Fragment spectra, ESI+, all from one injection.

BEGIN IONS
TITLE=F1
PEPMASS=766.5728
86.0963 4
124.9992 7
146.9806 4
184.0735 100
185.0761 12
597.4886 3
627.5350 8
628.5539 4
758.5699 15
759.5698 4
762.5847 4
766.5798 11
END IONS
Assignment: Tentative composition C44H81NO7P+. Likely class: Glycerophospholipids. Elutes at 11.3 min.
Fragment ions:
  124.9992 C2H6O4P+
  627.5350 C41H71O4+
  766.5798 C44H81NO7P+ (precursor)

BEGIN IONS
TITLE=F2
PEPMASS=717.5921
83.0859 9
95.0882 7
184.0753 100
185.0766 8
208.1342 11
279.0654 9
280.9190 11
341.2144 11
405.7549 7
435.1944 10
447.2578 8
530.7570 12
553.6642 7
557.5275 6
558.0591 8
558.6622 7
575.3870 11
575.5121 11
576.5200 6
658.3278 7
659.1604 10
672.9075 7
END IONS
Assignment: Ion C40H82N2O6P+, likely [M+H]+ of C40H81N2O6P; structure open. Elutes at 9.0 min.
Fragment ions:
  83.0859 C6H11+
  208.1342 C12H18NO2+

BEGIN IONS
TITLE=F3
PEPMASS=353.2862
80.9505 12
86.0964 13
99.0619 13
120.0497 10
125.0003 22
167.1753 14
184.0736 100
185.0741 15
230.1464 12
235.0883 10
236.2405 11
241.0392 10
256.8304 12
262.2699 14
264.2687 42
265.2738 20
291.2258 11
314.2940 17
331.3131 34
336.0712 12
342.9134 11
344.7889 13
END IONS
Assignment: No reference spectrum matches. Formula: undetermined. Elutes at 9.1 min.

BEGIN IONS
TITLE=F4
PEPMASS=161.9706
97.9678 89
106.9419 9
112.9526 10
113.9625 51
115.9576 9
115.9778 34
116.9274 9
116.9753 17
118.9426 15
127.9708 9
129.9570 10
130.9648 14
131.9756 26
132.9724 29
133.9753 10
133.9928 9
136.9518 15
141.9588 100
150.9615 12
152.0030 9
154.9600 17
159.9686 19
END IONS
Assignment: Reads as inorganic or metal-containing ion. Elutes at 15.0 min.

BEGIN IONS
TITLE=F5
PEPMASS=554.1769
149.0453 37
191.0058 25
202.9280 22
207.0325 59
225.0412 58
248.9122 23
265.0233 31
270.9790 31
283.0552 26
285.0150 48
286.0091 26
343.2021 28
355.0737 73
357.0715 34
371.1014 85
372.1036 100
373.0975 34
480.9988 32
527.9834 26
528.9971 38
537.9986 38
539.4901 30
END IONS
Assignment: Reads as siloxane background ion. A better scan would help confirm this. Elutes at 10.3 min.

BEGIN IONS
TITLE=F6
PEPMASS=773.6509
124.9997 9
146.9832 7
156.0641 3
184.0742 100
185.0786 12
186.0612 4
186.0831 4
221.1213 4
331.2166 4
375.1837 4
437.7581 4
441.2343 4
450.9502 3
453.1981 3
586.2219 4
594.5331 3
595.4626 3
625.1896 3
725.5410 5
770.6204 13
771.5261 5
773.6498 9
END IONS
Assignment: Likely the lipid SM 39:1;O2 (C44H89N2O6P, [M+H]+). Elutes at 9.6 min.
Fragment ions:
  124.9997 C2H6O4P+
  146.9832 C4H4O4P+
  773.6498 C44H90N2O6P+ (precursor)

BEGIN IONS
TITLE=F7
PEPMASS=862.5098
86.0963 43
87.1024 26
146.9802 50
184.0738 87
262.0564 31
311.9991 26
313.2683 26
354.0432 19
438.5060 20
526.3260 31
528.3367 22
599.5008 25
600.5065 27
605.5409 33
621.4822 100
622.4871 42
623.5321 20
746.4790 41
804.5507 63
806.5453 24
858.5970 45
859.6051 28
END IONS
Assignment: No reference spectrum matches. Formula: undetermined. Elutes at 10.1 min.

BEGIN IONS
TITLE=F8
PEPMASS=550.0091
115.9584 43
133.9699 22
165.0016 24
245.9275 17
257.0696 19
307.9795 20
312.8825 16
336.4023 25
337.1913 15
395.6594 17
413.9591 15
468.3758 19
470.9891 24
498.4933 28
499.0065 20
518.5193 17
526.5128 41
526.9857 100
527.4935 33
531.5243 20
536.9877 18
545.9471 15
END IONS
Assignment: Reads as inorganic or metal-containing ion. Elutes at 2.2 min.

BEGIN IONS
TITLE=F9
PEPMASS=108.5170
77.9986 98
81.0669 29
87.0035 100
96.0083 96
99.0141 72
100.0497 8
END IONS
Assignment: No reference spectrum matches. Formula: undetermined. Elutes at 1.7 min.

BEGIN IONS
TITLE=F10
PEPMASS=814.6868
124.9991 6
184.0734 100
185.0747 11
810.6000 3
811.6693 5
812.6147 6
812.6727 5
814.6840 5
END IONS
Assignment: Lipid SM 42:2;O2 (C47H93N2O6P, [M+H]+); chains and positions are not fixed. The selected precursor is its M+1 isotope peak. Elutes at 10.1 min.

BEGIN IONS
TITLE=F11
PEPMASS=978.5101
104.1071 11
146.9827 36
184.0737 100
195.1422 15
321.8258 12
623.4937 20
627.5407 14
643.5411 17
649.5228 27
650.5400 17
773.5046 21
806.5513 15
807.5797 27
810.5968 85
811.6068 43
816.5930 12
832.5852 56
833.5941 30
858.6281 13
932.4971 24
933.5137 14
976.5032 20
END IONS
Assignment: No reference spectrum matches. Formula: undetermined. Elutes at 14.0 min.

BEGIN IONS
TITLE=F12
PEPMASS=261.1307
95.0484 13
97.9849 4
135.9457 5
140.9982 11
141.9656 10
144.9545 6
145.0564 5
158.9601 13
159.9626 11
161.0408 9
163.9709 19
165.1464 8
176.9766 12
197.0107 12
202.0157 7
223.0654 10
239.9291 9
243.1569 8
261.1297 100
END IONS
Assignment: Tentative composition C10H22NaO6+. This ion alone may not settle the call. Elutes at 1.7 min.

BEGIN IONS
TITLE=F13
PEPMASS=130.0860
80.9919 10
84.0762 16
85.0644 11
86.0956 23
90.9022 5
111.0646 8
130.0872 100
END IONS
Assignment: Ion formula C6H12NO2+; adduct and structure open. Elutes at 6.9 min.

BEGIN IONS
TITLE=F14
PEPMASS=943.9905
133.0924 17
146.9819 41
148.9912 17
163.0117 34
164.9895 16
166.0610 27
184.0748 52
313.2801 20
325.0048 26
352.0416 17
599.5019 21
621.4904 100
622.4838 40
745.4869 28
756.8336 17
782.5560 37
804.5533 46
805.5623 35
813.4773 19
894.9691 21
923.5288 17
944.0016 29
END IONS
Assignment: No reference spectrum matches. Formula: undetermined. Elutes at 10.3 min.

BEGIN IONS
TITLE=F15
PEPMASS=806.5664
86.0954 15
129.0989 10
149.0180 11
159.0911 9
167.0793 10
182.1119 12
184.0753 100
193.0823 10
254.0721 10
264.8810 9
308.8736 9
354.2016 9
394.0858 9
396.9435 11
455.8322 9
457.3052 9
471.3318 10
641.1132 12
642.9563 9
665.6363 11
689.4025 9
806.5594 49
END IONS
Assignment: A weak lead: PC 38:6, C46H80NO8P, [M+H]+. Elutes at 6.6 min.
Fragment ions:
  86.0954 C5H12N+
  457.3052 C25H46O5P+

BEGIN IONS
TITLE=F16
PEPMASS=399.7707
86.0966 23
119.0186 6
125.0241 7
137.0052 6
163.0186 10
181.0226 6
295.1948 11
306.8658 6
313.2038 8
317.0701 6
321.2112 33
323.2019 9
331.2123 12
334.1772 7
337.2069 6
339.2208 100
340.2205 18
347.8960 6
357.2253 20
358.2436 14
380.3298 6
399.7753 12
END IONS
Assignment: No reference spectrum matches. Formula: undetermined. Elutes at 14.7 min.

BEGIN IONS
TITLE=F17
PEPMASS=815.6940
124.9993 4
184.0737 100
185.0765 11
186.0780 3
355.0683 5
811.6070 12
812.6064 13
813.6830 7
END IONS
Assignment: Likely the lipid SM 42:2;O2 (C47H93N2O6P, [M+H]+). The selected precursor is its M+2 isotope peak. Elutes at 13.3 min.

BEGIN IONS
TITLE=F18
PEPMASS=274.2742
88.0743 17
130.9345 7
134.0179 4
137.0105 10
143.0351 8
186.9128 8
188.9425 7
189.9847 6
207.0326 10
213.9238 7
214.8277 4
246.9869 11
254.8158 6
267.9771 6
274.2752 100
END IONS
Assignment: Tentative composition C16H36NO2+. Elutes at 8.7 min.

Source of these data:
Organism: Homo sapiens
Acquired on: maXis 4G
Study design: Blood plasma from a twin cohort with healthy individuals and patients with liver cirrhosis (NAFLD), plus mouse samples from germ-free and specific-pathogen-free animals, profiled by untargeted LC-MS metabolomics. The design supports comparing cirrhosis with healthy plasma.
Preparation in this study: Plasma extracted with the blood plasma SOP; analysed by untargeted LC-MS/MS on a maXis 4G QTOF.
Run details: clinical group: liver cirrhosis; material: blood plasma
Study: Nobel twin study blood plasma
Accession: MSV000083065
